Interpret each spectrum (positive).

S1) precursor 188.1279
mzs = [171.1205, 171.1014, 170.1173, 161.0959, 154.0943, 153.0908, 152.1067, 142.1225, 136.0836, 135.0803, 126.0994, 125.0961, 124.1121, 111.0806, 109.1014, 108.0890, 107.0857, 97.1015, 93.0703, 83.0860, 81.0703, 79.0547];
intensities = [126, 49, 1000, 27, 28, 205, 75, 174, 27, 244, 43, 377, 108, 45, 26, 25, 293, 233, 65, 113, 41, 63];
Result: Tentatively 9-amino-9-oxononanoic acid, NC(=O)CCCCCCCC(=O)O (C9H17NO3, [M+H]+). Likely class: Fatty Acyls. (p = 0.52). Retention time: 131 s.
Structure candidates for C9H17NO3 [M+H]+, most likely first: 9-amino-9-oxononanoic acid, NC(=O)CCCCCCCC(=O)O: 0.52 | 8-amino-7-oxononanoic acid, CC(N)C(=O)CCCCCC(=O)O: 0.07 | 8-amino-2-methyl-8-oxooctanoic acid, CC(CCCCCC(N)=O)C(=O)O: 0.05 | something else: 0.36
Peak formulas, by exact mass: m/z 79.0547 C6H7+ | m/z 81.0703 C6H9+ | m/z 83.0860 C6H11+ | m/z 93.0703 C7H9+ (loss of C2H9NO3) | m/z 97.1015 C7H13+ (loss of C2H5NO3) | m/z 107.0857 C8H11+ (loss of CH7NO3) | m/z 111.0806 C7H11O+ (loss of C2H7NO2) | m/z 124.1121 C8H14N+ (loss of CH2O2 + H2O) | m/z 125.0961 C8H13O+ (loss of CH5NO2) | m/z 135.0803 C9H11O+ (loss of 2 H2O + NH3) | m/z 142.1225 C8H16NO+ (loss of CH2O2) | m/z 152.1067 C9H14NO+ (loss of 2 H2O) | m/z 153.0908 C9H13O2+ (loss of H2O + NH3) | m/z 170.1173 C9H16NO2+ (loss of H2O) | m/z 171.1014 C9H15O3+ (loss of NH3)

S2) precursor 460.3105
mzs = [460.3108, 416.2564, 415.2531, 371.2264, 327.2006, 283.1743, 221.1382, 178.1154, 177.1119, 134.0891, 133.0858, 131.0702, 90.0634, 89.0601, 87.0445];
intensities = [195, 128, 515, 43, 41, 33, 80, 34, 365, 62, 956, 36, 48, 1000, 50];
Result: Tentatively PEG-10EO, CCOCCOCCOCCOCCOCCOCCOCCOCCOCCO (C20H42O10, [M+NH4]+). (p = 0.55). Retention time: 128 s.
Structure candidates for C20H42O10 [M+NH4]+, most likely first: PEG-10EO, CCOCCOCCOCCOCCOCCOCCOCCOCCOCCO: 0.55 | something else: 0.45
Peak formulas, by exact mass: m/z 87.0445 C4H7O2+ | m/z 89.0601 C4H9O2+ | m/z 177.1119 C8H17O4+ | m/z 221.1382 C10H21O5+ | m/z 327.2006 C14H31O8+ | m/z 371.2264 C16H35O9+ (loss of C4H11NO) | m/z 415.2531 C18H39O10+ (loss of C2H7N) | m/z 460.3108 C20H46NO10+ (precursor)

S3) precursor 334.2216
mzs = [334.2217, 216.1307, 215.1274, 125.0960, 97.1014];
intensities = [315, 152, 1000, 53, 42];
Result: Composition C16H32NO6+; not identified further. A better scan would help confirm this. (p = 0.92). Retention time: 137 s.
Peak formulas, by exact mass: m/z 97.1014 C7H13+ | m/z 125.0960 C8H13O+ | m/z 215.1274 C11H19O4+ | m/z 334.2217 C16H32NO6+ (precursor)

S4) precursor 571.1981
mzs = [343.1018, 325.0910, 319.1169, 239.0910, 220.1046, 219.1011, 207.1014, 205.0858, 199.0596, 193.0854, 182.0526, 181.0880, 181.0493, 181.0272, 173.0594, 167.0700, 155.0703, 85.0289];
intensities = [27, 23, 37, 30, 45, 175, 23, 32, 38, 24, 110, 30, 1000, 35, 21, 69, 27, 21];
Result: Ion C26H35O14+, likely [M+H]+ of C26H34O14; structure open. (p = 0.88). Retention time: 137 s.
Peak formulas, by exact mass: m/z 167.0700 C9H11O3+ | m/z 181.0493 C9H9O4+ | m/z 219.1011 C13H15O3+

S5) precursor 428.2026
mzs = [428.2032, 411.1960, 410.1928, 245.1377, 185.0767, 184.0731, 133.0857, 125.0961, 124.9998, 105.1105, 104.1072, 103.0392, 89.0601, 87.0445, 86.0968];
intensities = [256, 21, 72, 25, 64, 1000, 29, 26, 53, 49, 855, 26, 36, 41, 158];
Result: Probably LPC 9:1;O2, C17H34NO9P, as [M+H]+. (p = 0.77). Retention time: 135 s.
Peak formulas, by exact mass: m/z 86.0968 C5H12N+ | m/z 87.0445 C4H7O2+ | m/z 104.1072 C5H14NO+ | m/z 124.9998 C2H6O4P+ | m/z 184.0731 C5H15NO4P+ | m/z 410.1928 C17H33NO8P+ (loss of H2O) | m/z 428.2032 C17H35NO9P+ (precursor)

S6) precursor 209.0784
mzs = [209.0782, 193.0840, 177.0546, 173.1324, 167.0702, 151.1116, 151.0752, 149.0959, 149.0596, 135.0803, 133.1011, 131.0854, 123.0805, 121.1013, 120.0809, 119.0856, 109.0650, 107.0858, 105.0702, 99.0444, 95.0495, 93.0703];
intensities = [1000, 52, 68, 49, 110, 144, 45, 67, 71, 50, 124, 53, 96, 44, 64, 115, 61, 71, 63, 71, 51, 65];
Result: Small ions: 123.0805 C8H11O+, 109.0650 C7H9O+, 107.0858 C8H11+, 99.0444 C5H7O2+, 95.0495 C6H7O+, 93.0703 C7H9+. Retention time: 125 s.

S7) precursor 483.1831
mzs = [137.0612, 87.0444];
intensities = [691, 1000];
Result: Ion C21H32NaO11+, likely [M+Na]+ of C21H32O11; structure open. A better scan would help confirm this. (p = 0.91). Retention time: 133 s.
Peak formulas, by exact mass: m/z 87.0444 C4H7O2+

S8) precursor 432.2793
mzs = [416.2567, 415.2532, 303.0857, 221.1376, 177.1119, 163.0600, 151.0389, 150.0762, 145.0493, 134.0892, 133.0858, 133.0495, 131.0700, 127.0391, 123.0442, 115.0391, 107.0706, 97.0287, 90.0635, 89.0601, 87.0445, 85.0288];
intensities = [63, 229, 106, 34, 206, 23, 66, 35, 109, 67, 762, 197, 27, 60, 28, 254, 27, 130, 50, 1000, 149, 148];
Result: [M+NH4]+ of C18H38O10, probably Nonaethylene glycol, OCCOCCOCCOCCOCCOCCOCCOCCOCCO. (p = 0.83). Retention time: 134 s.
Structure candidates for C18H38O10 [M+NH4]+, most likely first: Nonaethylene glycol, OCCOCCOCCOCCOCCOCCOCCOCCOCCO: 0.83 | something else: 0.17
Peak formulas, by exact mass: m/z 85.0288 C4H5O2+ | m/z 87.0445 C4H7O2+ | m/z 89.0601 C4H9O2+ (piece *CCOCCO) | m/z 97.0287 C5H5O2+ | m/z 115.0391 C5H7O3+ | m/z 127.0391 C6H7O3+ | m/z 133.0495 C5H9O4+ | m/z 145.0493 C6H9O4+ | m/z 151.0389 C8H7O3+ | m/z 177.1119 C8H17O4+ (piece *CCOCCOCCOCCO) | m/z 415.2532 C18H39O10+ (loss of NH3)

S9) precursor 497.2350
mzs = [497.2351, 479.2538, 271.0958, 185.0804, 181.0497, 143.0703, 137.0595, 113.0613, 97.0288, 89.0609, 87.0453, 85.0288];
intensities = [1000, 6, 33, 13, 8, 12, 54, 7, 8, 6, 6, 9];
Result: Ion formula probably C20H42KO11+. Another ion of the same compound would help confirm this. (p = 0.55). Retention time: 135 s.
Peak formulas, by exact mass: m/z 85.0288 C4H5O2+ | m/z 97.0288 C5H5O2+ | m/z 137.0595 C8H9O2+ | m/z 143.0703 C7H11O3+ | m/z 181.0497 C9H9O4+ | m/z 185.0804 C9H13O4+ | m/z 497.2351 C20H42KO11+ (precursor)

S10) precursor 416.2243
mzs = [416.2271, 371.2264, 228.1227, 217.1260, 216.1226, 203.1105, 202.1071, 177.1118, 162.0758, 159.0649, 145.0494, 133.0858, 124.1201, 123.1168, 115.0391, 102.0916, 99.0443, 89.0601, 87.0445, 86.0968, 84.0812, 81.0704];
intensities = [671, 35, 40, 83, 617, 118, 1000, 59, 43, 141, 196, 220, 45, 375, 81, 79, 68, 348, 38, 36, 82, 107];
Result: Small ions: 123.1168 C9H15+, 115.0391 C5H7O3+, 102.0916 C5H12NO+, 99.0443 C5H7O2+, 89.0601 C4H9O2+, 84.0812 C5H10N+, 81.0704 C6H9+. Often a marker: 89.0601 (polyethylene glycol unit); isomers are possible. Retention time: 134 s.

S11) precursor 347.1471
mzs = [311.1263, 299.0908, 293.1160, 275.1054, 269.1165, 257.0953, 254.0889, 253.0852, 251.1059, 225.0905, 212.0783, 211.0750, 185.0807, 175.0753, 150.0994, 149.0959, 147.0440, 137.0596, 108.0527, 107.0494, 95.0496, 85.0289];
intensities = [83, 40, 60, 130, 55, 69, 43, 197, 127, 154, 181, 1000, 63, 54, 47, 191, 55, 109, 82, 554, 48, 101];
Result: Tentatively Oc1ccc2cc1-c1cc(ccc1O)CC(O)C(O)CC(O)C(O)C2 or a related isomer (C19H22O6, [M+H]+). (p = 0.51). Retention time: 132 s.
Structure candidates for C19H22O6 [M+H]+, most likely first: Oc1ccc2cc1-c1cc(ccc1O)CC(O)C(O)CC(O)C(O)C2: 0.35 | Oc1ccc2cc1-c1cc(ccc1O)CC(O)C(O)C(O)CC(O)C2: 0.10 | something else: 0.55
Peak formulas, by exact mass: m/z 85.0289 C4H5O2+ | m/z 95.0496 C6H7O+ | m/z 107.0494 C7H7O+ | m/z 137.0596 C8H9O2+ | m/z 147.0440 C9H7O2+ | m/z 149.0959 C10H13O+ | m/z 175.0753 C11H11O2+ | m/z 185.0807 C9H13O4+ | m/z 211.0750 C14H11O2+ | m/z 225.0905 C15H13O2+ | m/z 251.1059 C17H15O2+ (loss of C2H8O4) | m/z 253.0852 C16H13O3+ (loss of C3H10O3) | m/z 257.0953 C19H13O+ (loss of H10O5) | m/z 269.1165 C17H17O3+ (loss of C2H6O3) | m/z 299.0908 C17H15O5+ (loss of C2H8O)

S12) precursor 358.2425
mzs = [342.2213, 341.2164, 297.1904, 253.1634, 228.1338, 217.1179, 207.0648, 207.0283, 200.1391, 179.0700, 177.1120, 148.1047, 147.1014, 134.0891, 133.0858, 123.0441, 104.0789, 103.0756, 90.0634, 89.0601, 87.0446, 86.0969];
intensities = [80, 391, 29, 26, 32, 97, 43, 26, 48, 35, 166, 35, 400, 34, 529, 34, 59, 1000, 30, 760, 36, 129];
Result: [M+NH4]+ of C15H32O8, probably COCCOCCOCCOCCOCCOCCOCCO. (p = 0.75). Retention time: 132 s.
Structure candidates for C15H32O8 [M+NH4]+, most likely first: COCCOCCOCCOCCOCCOCCOCCO: 0.75 | something else: 0.25
Peak formulas, by exact mass: m/z 89.0601 C4H9O2+ | m/z 103.0756 C5H11O2+ (piece *CCOCCOC) | m/z 147.1014 C7H15O3+ (piece *CCOCCOCCOC) | m/z 177.1120 C8H17O4+ | m/z 341.2164 C15H33O8+ (loss of NH3)

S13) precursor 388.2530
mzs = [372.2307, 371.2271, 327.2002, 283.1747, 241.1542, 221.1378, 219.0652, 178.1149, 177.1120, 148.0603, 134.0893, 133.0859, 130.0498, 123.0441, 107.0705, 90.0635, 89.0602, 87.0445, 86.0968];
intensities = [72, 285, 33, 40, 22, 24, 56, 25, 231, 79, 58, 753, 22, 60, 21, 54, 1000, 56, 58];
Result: [M+NH4]+ of C16H34O9, probably Octaethylene glycol, OCCOCCOCCOCCOCCOCCOCCOCCO. (p = 0.88). Retention time: 131 s.
Structure candidates for C16H34O9 [M+NH4]+, most likely first: Octaethylene glycol, OCCOCCOCCOCCOCCOCCOCCOCCO: 0.88 | something else: 0.12
Peak formulas, by exact mass: m/z 87.0445 C4H7O2+ | m/z 89.0602 C4H9O2+ (piece *CCOCCO) | m/z 123.0441 C7H7O2+ | m/z 177.1120 C8H17O4+ (piece *CCOCCOCCOCCO) | m/z 283.1747 C12H27O7+ (piece *OCCOCCOCCOCCOCCOCCO) | m/z 371.2271 C16H35O9+ (loss of NH3)

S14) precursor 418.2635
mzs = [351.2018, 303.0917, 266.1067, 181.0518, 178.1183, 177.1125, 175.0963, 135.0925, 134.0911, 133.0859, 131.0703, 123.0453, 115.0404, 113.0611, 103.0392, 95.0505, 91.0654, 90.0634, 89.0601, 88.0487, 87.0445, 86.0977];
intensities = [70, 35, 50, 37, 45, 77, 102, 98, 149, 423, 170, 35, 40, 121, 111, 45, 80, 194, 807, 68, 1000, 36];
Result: Ion C17H40NO10+, likely [M+NH4]+ of C17H36O10; structure open. (p = 0.74). Retention time: 127 s.
Structure candidates for C17H36O10 [M+NH4]+, most likely first: COC(O)COCCOCCOCCOCCOCCOCCOCCO: 0.16 | something else: 0.84
Peak formulas, by exact mass: m/z 87.0445 C4H7O2+ | m/z 89.0601 C4H9O2+ | m/z 103.0392 C4H7O3+ | m/z 131.0703 C6H11O3+ | m/z 175.0963 C8H15O4+ | m/z 177.1125 C8H17O4+ | m/z 351.2018 C16H31O8+ (loss of CH9NO2)

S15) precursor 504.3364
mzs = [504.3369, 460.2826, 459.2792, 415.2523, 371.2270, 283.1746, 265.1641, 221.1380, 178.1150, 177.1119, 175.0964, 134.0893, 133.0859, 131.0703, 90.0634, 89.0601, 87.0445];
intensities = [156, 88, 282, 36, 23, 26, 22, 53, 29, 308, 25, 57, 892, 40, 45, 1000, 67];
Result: Tentatively CCOCCOCCOCCOCCOCCOCCOCCOCCOCCOCCO (C22H46O11, [M+NH4]+). Likely class: Organooxygen compounds. (p = 0.64). Retention time: 135 s.
Structure candidates for C22H46O11 [M+NH4]+, most likely first: CCOCCOCCOCCOCCOCCOCCOCCOCCOCCOCCO: 0.64 | OCCOCCOCCOCCOCCCCOCCOCCOCCOCCOCCO: 0.03 | something else: 0.33
Peak formulas, by exact mass: m/z 87.0445 C4H7O2+ | m/z 89.0601 C4H9O2+ | m/z 131.0703 C6H11O3+ | m/z 177.1119 C8H17O4+ | m/z 221.1380 C10H21O5+ | m/z 459.2792 C20H43O11+ (loss of C2H7N) | m/z 504.3369 C22H50NO11+ (precursor)

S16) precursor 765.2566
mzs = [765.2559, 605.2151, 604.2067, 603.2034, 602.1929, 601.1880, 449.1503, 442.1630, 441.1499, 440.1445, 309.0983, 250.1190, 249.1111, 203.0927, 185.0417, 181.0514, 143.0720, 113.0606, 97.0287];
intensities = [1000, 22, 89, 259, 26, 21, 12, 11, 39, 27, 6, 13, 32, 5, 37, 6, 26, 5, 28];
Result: Likely Eleutheroside E, COc1cc(C2OCC3C(c4cc(OC)c(OC5OC(CO)C(O)C(O)C5O)c(OC)c4)OCC23)cc(OC)c1OC1OC(CO)C(O)C(O)C1O or a close isomer (C34H46O18, [M+Na]+). (p = 0.84). Retention time: 139 s.
Structure candidates for C34H46O18 [M+Na]+, most likely first: Eleutheroside E, COc1cc(C2OCC3C(c4cc(OC)c(OC5OC(CO)C(O)C(O)C5O)c(OC)c4)OCC23)cc(OC)c1OC1OC(CO)C(O)C(O)C1O: 0.84 | something else: 0.16
Peak formulas, by exact mass: m/z 97.0287 C5H5O2+ | m/z 185.0417 C6H10NaO5+ | m/z 440.1445 C22H25NaO8+• | m/z 449.1503 C15H29O15+ | m/z 601.1880 C28H34NaO13+ | m/z 603.2034 C28H36NaO13+ | m/z 765.2559 C34H46NaO18+ (precursor)

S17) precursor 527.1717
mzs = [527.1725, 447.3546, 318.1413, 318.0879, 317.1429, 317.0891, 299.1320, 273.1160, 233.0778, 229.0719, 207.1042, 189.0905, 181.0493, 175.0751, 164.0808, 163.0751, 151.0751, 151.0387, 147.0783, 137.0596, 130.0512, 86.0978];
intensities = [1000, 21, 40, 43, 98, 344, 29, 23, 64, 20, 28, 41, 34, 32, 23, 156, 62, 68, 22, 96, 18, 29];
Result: Ion C22H32NaO13+, likely [M+Na]+ of C22H32O13; structure open. Retention time: 136 s.

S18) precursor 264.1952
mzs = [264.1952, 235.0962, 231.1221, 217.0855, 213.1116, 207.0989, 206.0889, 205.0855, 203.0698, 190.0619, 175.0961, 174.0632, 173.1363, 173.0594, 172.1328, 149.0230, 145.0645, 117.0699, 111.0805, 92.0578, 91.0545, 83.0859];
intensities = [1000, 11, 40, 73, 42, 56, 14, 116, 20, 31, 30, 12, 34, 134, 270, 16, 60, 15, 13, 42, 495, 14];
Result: Ion C16H26NO2+, likely [M]+ of C16H26NO2; structure open. (p = 0.77). Retention time: 138 s.
Peak formulas, by exact mass: m/z 91.0545 C7H7+ | m/z 145.0645 C10H9O+ | m/z 172.1328 C9H18NO2+ (loss of C7H8) | m/z 264.1952 C16H26NO2+ (precursor)

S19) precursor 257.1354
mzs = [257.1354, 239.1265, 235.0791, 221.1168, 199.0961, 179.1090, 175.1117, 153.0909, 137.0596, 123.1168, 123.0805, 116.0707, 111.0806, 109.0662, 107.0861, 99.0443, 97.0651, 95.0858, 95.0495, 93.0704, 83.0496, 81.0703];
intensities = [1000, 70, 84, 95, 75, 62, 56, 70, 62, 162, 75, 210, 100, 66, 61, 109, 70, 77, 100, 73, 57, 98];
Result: Mass differences fit H2O to 239.1265. Small ions: 107.0861 C8H11+, 95.0858 C7H11+, 93.0704 C7H9+, 81.0703 C6H9+. Retention time: 140 s.

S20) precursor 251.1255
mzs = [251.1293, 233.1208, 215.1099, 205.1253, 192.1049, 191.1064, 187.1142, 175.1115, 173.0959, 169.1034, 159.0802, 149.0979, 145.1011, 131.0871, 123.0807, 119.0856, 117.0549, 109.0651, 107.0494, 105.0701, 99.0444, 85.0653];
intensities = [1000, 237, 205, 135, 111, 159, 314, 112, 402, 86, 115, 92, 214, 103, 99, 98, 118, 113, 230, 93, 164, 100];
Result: Small ions: 123.0807 C8H11O+, 117.0549 C5H9O3+, 109.0651 C7H9O+, 99.0444 C5H7O2+, 85.0653 C5H9O+. Retention time: 131 s.

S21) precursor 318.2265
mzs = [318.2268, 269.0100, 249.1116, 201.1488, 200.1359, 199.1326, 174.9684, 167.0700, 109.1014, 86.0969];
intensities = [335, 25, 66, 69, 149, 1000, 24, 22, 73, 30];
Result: Ranked ion formulas (unconfirmed): C16H32NO5+ 0.41. Small ions: 109.1014 C8H13+. Retention time: 139 s.

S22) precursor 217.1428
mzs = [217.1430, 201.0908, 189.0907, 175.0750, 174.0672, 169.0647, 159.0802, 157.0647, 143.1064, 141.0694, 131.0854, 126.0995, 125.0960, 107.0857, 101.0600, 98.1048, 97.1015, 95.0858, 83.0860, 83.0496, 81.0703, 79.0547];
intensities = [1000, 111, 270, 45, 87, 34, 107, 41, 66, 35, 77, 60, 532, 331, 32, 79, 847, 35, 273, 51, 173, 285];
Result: Ion C11H21O4+, likely [M+H]+ of C11H20O4; structure open. (p = 0.81). Retention time: 138 s.
Peak formulas, by exact mass: m/z 79.0547 C6H7+ | m/z 81.0703 C6H9+ | m/z 83.0496 C5H7O+ | m/z 83.0860 C6H11+ | m/z 95.0858 C7H11+ | m/z 97.1015 C7H13+ | m/z 107.0857 C8H11+ | m/z 125.0960 C8H13O+ (loss of C3H8O3) | m/z 131.0854 C10H11+ (loss of CH10O4) | m/z 143.1064 C8H15O2+ (loss of C3H6O2) | m/z 217.1430 C11H21O4+ (precursor)

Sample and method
Listed for the study as a whole: Homo sapiens, environmental samples
MS platform: Orbitrap (Q-Exactive)
Preparation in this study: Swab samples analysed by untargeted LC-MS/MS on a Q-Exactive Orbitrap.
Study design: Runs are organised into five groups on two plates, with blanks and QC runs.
This injection: material: swab
